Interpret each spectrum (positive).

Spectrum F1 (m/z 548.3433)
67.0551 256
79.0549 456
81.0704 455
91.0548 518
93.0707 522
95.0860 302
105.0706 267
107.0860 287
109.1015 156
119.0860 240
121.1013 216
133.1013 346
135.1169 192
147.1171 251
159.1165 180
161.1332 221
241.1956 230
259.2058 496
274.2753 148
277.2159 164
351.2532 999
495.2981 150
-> Main product ions: 351.2532 C21H35O4+, 259.2058 C18H27O+, 93.0707 C7H9+, 91.0548 C7H7+, 81.0704 C6H9+, 79.0549 C6H7+. A weak lead: MGMG 18:3;O, C27H46O10, [M+NH4]+. Energy setting: 27.5.

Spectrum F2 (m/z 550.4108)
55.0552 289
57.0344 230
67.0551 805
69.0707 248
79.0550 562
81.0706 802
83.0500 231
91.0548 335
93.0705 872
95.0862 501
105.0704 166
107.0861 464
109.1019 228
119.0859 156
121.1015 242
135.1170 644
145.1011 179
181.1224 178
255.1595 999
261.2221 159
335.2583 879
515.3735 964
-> Fragments: 515.3735 C32H51O5+, 335.2583 C21H35O3+, 255.1595 C14H23O4+, 93.0705 C7H9+. Tentative composition C32H56NO6+. Energy setting: 27.5.

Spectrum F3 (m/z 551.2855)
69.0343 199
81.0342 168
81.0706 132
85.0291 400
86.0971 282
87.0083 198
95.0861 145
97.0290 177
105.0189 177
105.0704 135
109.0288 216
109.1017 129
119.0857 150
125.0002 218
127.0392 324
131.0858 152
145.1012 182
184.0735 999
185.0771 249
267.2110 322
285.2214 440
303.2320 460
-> By mass alone: 127.0392 C6H7O3+, 86.0971 C5H12N+, 85.0291 C4H5O2+. No formula scored well. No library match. Energy setting: 27.5.

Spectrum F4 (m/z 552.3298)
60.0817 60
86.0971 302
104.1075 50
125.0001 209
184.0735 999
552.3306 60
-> A weak lead: LPC 18:2;O2, C26H50NO9P, [M+H]+. Energy setting: 27.5.

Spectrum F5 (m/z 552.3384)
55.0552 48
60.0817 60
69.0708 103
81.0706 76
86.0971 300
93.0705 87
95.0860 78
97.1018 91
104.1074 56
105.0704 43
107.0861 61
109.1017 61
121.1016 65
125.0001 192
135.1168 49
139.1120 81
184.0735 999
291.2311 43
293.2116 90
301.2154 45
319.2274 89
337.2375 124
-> By mass alone: 97.1018 C7H13+, 93.0705 C7H9+, 86.0971 C5H12N+. No formula scored well. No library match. Energy setting: 27.5.

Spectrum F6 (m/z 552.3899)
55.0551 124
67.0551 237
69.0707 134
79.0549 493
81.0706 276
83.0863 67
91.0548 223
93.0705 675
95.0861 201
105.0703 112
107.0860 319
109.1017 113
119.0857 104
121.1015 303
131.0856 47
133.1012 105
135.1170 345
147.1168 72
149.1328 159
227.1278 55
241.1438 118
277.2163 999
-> Peaks explained: 277.2163 C18H29O2+, 93.0705 C7H9+. Ion C31H54NO7+, likely [M+NH4]+ of C31H50O7; structure open. Energy setting: 27.5.

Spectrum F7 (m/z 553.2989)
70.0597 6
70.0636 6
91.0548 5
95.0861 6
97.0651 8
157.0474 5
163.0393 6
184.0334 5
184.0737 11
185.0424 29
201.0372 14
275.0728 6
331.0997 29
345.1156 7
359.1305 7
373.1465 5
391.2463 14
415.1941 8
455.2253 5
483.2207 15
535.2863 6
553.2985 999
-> Losses from the precursor: C6H10O5 to 391.2463. By mass alone: 97.0651 C6H9O+, 95.0861 C7H11+, 91.0548 C7H7+. Commonly read as 91.0548 (benzyl or tropylium), though other structures fit. No formula scored well. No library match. Energy setting: 27.5.

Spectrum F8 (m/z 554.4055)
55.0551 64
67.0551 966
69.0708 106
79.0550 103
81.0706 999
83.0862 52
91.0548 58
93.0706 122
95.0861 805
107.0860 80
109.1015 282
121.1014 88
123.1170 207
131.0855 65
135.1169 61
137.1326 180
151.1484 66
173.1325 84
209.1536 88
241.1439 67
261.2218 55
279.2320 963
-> Fragment formulas: 81.0706 C6H9+, 67.0551 C5H7+. Tentative composition C31H56NO7+. Energy setting: 27.5.

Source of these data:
Source given for the study: Canna indica
MS platform: Q Exactive
Dataset: Reference metabolome of Canna indica, several tissues, redundant spectra removed
